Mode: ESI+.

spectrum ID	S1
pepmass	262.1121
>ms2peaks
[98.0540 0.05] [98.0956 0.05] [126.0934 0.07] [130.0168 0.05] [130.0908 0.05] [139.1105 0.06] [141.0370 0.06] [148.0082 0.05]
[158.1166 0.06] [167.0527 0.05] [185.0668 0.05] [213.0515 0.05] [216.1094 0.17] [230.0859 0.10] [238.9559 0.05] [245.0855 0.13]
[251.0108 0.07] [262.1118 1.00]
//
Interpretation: Losses from the precursor: NH3 to 245.0855, CH4O to 230.0859. Retention 116 s.

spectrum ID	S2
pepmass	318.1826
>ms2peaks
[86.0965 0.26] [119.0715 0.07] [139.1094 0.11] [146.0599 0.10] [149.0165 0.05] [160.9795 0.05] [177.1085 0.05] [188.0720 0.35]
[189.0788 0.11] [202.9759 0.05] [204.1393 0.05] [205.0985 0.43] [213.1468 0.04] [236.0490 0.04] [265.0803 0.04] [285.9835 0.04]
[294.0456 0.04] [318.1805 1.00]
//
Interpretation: Best ion formula, uncertain: C17H24N3O3+. Estimated probability 0.58. Retention 118 s.
Annotated peaks: 318.1805 precursor | 205.0985 C11H13N2O2+ | 204.1393 C13H18NO+ | 189.0788 C11H11NO2+• | 146.0599 C9H8NO+ | 119.0715 C5H11O3+ | 86.0965 C5H12N+
Candidates for C17H23N3O3 [M+H]+, with the chance of each: H-ile-trp-oh, CCC(C)C(N)C(=O)NC(Cc1c[nH]c2ccccc12)C(=O)O: 0.30 | none of these: 0.70

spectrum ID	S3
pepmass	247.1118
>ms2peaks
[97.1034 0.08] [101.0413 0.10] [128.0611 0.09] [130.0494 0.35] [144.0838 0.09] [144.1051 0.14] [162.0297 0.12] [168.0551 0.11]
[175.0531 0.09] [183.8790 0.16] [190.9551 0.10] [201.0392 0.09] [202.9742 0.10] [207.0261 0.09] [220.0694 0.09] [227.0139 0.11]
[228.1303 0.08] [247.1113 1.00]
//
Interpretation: Best ion formula, uncertain: C10H19N2O3S+. This scan alone may not settle the call. Retention 118 s.

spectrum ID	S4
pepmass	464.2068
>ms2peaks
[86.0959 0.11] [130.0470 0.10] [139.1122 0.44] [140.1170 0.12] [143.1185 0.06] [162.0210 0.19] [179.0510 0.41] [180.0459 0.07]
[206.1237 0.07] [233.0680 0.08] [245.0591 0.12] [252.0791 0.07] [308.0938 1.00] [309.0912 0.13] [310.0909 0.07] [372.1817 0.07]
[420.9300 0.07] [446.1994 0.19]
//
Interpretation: [M+H]+ of C19H33N3O8S; probably 4-hydroxynonenal glutathione, CCCCCC(O)C(CC=O)SCC(NC(=O)CCC(N)C(=O)O)C(=O)NCC(=O)O or a near isomer. Estimated probability 0.77. Retention 123 s.
Annotated peaks: 372.1817 C13H30N3O7S+ loss of C6H4O | 179.0510 C8H9N3S+• | 143.1185 C7H15N2O+ | 139.1122 C9H15O+ | 86.0959 C5H12N+
Candidates for C19H33N3O8S [M+H]+, with the chance of each: GSHNA, CCCCCC1OC(O)CC1SCC(NC(=O)CCC(N)C(=O)O)C(=O)NCC(=O)O: 0.30 | 4-hydroxynonenal glutathione, CCCCCC(O)C(CC=O)SCC(NC(=O)CCC(N)C(=O)O)C(=O)NCC(=O)O: 0.24 | none of these: 0.46

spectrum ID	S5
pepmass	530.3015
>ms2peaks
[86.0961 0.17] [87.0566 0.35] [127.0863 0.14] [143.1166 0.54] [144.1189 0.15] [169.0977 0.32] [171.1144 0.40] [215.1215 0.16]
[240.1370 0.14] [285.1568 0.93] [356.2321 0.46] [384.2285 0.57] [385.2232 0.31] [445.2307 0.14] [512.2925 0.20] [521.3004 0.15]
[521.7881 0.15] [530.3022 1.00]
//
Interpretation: Losses from the precursor: H2O to 512.2925. Low-mass fragments fit 169.0977 C8H13N2O2+, 86.0961 C5H12N+. Commonly read as 86.0961 (leucine or isoleucine immonium), though other structures fit. Retention 125 s.

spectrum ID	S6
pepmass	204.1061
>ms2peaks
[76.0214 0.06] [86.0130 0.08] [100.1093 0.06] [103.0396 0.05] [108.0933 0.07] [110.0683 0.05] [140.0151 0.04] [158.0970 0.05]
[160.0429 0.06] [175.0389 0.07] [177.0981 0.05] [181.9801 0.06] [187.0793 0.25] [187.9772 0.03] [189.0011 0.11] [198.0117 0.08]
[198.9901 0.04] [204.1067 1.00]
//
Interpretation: The ion is C9H18NO2S+. This scan alone may not settle the call. Retention 126 s.

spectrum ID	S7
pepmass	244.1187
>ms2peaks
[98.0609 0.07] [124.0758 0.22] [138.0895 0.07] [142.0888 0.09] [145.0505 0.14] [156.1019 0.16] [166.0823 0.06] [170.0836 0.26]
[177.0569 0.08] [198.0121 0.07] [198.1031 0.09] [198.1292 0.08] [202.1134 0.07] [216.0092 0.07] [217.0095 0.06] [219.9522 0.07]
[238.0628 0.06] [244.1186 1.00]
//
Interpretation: Best ion formula, uncertain: C11H18NO5+. This scan alone may not settle the call. Retention 126 s.

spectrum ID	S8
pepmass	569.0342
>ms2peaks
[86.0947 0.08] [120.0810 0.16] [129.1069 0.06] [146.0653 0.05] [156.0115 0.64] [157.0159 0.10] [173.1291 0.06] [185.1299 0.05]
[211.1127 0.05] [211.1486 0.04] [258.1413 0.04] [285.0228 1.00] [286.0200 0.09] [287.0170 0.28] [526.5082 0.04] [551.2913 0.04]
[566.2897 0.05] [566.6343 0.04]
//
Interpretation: Best ion formula, uncertain: C20H19Cl2N8O4S2+. Another ion of the same compound would help confirm this. Estimated probability 0.61. Retention 127 s.
Annotated peaks: 120.0810 C8H10N+

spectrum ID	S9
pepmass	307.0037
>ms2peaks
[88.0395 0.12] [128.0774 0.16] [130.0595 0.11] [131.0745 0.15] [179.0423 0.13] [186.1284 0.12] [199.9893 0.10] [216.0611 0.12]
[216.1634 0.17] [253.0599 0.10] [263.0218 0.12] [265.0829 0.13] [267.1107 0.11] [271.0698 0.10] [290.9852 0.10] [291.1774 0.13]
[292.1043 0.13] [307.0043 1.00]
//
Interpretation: The ion is C10H9ClN4NaO2S+. Another ion of the same compound would help confirm this. Retention 127 s.

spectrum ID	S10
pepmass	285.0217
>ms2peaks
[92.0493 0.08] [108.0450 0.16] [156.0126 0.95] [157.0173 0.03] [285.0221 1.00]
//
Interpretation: Tentatively Sulfachloropyridazine, Nc1ccc(S(=O)(=O)Nc2ccc(Cl)nn2)cc1 (C10H9ClN4O2S, [M+H]+). Estimated probability 0.65. Retention 128 s.
Annotated peaks: 285.0221 precursor | 156.0126 C6H6NO2S+ | 108.0450 C6H6NO+ | 92.0493 C6H6N+
Candidates for C10H9ClN4O2S [M+H]+, with the chance of each: Sulfachloropyridazine, Nc1ccc(S(=O)(=O)Nc2ccc(Cl)nn2)cc1: 0.65 | Sulfaclozine, Nc1ccc(S(=O)(=O)Nc2cncc(Cl)n2)cc1: 0.04 | none of these: 0.31

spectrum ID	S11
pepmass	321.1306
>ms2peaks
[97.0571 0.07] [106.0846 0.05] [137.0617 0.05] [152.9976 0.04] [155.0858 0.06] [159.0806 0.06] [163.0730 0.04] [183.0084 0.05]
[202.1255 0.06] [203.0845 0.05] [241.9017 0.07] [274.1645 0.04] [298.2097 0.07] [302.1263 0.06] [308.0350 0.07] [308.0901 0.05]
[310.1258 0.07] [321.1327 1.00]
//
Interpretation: Best ion formula, uncertain: C15H22NaO6+. Another ion of the same compound would help confirm this. Retention 129 s.

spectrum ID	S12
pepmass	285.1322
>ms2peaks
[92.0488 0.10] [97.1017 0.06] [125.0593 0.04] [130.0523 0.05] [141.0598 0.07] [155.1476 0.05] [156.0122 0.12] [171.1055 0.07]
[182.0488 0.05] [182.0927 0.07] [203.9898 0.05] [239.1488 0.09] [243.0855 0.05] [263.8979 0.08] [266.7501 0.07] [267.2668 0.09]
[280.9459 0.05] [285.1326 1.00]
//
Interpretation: Losses from the precursor: C3H6 to 243.0855. Low-mass fragments fit 97.1017 C7H13+. Retention 132 s.

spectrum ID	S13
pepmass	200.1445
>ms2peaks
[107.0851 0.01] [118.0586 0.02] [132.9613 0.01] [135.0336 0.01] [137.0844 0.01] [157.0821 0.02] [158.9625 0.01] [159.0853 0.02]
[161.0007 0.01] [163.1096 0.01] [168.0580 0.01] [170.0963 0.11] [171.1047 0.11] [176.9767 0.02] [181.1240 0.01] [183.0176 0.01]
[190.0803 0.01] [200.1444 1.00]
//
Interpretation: Ion C14H18N+, likely [M+H]+ of C14H17N; structure open. This scan alone may not settle the call. Estimated probability 0.91. Retention 133 s.
Annotated peaks: 200.1444 precursor | 171.1047 C12H13N+• | 170.0963 C12H12N+ loss of C2H6 | 107.0851 C8H11+ loss of C6H7N

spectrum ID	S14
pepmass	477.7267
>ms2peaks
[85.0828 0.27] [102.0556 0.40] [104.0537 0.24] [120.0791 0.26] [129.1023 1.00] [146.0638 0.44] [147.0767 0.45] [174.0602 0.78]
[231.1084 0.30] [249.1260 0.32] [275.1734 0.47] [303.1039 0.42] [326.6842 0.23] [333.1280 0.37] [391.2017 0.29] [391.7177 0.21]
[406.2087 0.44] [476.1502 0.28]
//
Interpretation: Low-mass fragments fit 147.0767 C5H11N2O3+, 102.0556 C4H8NO2+. Retention 134 s.

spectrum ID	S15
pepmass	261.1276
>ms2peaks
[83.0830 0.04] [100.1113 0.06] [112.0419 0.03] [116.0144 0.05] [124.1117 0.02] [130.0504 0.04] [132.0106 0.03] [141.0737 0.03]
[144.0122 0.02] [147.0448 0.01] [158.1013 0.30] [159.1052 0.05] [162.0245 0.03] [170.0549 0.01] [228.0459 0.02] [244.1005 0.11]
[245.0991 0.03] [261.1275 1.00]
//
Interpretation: Best ion formula, uncertain: C11H21N2O3S+. Retention 134 s.

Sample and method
Organism or sample type: Mus musculus
Mass spectrometer: maXis
Material: brain
Treatment: saline, no Streptococcus
Data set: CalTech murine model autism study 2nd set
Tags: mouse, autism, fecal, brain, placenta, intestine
